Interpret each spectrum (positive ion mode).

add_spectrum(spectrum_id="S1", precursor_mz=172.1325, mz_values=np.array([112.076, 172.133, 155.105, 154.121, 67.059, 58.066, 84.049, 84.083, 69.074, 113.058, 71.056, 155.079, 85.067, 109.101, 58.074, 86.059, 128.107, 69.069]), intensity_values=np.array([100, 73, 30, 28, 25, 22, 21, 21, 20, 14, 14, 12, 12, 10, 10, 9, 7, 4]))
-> Ion formula probably C9H18NO2+. This ion alone may not settle the call. Observed at 29 s.

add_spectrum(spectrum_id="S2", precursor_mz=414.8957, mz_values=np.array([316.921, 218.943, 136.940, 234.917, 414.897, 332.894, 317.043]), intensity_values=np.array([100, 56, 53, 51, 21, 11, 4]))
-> Likely inorganic or metal-containing ion. Confidence 0.80. Observed at 25 s.

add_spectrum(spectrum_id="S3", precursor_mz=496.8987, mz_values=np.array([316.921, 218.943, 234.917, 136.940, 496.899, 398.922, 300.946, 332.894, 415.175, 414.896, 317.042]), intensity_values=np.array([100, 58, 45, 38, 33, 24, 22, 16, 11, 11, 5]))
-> Likely inorganic or metal-containing ion. Confidence 0.80. Observed at 26 s.

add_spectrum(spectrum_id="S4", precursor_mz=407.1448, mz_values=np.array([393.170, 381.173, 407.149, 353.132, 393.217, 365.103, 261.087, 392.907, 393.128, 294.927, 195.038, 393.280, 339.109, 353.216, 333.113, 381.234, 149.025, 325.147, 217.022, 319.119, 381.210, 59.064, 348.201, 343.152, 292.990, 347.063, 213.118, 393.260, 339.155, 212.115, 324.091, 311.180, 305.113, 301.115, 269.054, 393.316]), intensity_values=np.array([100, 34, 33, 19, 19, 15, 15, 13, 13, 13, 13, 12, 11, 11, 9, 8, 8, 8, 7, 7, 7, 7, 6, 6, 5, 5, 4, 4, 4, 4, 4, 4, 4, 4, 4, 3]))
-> Ion formula probably C22H24NaO6+. This ion alone may not settle the call. Some main peaks are unassigned, so the spectrum may be mixed. Observed at 33 s.

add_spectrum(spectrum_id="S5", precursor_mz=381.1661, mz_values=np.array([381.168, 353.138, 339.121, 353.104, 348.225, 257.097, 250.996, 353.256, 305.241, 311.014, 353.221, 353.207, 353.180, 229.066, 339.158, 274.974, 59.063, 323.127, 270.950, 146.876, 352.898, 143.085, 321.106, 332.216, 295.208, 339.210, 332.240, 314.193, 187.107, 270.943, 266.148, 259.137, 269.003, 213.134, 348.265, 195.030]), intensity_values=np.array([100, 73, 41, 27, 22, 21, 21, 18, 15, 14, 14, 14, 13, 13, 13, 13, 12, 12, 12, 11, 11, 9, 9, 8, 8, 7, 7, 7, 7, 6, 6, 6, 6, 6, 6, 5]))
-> Precursor loses C2H4 to 353.138, C2H2O to 339.158, C3H6 to 339.121. No formula scored well. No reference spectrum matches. Observed at 33 s.

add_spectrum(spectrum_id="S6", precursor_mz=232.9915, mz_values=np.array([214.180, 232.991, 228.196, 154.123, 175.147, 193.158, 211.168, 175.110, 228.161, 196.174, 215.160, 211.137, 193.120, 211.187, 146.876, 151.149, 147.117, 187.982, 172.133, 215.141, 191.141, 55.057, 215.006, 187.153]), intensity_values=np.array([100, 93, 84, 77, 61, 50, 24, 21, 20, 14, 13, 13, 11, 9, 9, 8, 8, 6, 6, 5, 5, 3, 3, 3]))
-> No formula scored well. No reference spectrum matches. Observed at 34 s.

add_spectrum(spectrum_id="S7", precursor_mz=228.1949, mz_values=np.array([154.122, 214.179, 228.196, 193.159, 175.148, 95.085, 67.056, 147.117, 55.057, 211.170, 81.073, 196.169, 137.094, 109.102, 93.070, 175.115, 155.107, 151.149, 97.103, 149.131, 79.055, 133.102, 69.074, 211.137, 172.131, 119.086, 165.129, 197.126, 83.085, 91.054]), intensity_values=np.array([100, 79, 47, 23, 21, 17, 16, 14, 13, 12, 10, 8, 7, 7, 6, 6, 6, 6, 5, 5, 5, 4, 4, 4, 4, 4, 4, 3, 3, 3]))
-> Ion C13H26NO2+, likely [M+H]+ of C13H25NO2; structure open. Confidence 0.84. Observed at 34 s.
Peak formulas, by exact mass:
  79.055: C6H7+ (loss of C7H19NO2)
  93.070: C7H9+ (loss of C6H17NO2)
  95.085: C7H11+ (loss of C6H15NO2)
  109.102: C8H13+ (loss of C5H13NO2)
  133.102: C10H13+ (loss of C3H13NO2)
  147.117: C11H15+ (loss of C2H11NO2)
  149.131: C11H17+ (loss of C2H9NO2)
  151.149: C11H19+ (loss of C2H7NO2)
  154.122: C9H16NO+ (loss of C4H10O)
  155.107: C9H15O2+ (loss of C4H11N)
  175.148: C13H19+ (loss of 2 H2O + NH3)
  193.159: C13H21O+ (loss of H2O + NH3)
  196.169: C12H22NO+ (loss of CH4O)
  211.170: C13H23O2+ (loss of NH3)
  214.179: C12H24NO2+ (loss of CH2)
  228.196: C13H26NO2+ (precursor)

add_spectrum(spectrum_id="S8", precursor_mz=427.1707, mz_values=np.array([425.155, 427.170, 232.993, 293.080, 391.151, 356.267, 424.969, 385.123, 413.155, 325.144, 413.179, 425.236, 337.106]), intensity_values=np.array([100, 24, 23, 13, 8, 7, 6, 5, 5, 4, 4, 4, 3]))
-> Ion formula probably C22H28NaO7+. Observed at 30 s.

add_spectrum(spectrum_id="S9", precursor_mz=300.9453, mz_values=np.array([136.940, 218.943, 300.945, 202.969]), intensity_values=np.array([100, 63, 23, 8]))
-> Likely inorganic or metal-containing ion. Confidence 0.80. Observed at 24 s.

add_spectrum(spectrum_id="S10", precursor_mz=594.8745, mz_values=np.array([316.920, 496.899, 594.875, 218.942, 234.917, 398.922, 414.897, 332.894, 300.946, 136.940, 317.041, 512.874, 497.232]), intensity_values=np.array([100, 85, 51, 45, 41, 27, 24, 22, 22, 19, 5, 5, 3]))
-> Likely inorganic or metal-containing ion. Confidence 0.80. Observed at 26 s.

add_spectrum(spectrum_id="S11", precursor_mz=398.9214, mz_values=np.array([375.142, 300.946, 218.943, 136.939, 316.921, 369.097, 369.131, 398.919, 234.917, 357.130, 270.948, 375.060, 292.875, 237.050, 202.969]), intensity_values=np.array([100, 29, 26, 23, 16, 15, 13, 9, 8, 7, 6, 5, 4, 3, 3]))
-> Likely inorganic or metal-containing ion. A better scan would help confirm this. Confidence 0.71. Observed at 28 s.

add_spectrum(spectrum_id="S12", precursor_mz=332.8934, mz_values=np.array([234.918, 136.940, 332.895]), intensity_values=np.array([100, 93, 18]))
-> Likely inorganic or metal-containing ion. Confidence 0.80. Observed at 25 s.

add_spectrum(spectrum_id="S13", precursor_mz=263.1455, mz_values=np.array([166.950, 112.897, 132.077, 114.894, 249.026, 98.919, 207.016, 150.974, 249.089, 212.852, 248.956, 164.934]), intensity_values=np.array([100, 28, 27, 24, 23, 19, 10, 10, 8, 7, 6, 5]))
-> The ion is C8H19N6O4+. A better scan would help confirm this. Some main peaks are unassigned, so the spectrum may be mixed. Observed at 23 s.

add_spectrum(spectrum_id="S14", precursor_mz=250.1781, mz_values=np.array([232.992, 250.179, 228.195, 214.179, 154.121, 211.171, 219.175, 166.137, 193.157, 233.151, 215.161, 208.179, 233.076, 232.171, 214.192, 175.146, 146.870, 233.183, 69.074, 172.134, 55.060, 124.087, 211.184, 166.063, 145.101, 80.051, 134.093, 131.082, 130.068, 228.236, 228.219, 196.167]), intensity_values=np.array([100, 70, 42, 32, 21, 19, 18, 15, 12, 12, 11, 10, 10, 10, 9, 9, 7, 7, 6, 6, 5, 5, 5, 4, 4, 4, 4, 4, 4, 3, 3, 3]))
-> Ion formula probably C15H24NO2+. A better scan would help confirm this. Observed at 35 s.

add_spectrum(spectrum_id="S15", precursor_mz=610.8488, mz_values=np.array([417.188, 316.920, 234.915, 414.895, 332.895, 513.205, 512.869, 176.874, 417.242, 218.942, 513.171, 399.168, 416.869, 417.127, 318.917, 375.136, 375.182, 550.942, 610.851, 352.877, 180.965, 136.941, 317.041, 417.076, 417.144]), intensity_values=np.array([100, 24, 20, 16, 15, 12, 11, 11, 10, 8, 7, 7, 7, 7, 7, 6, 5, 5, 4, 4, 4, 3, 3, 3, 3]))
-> Likely inorganic or metal-containing ion. A better scan would help confirm this. Confidence 0.75. Observed at 29 s.

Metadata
Sample origin: Rattus norvegicus
Preparation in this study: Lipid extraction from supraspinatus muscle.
Study design: Rats received bilateral rotator cuff tears of the supraspinatus muscle. Muscle lipidomes were profiled at 0, 10, 30 and 60 days after surgery to follow changes over time.
Time: 60 days after surgery
Health: rotator cuff tear
Setting: left shoulder
Material: supraspinatus muscle
Project: Metabolomics Workbench ST000666 - GNPS - Rat Rotator Cuff Lipidomics
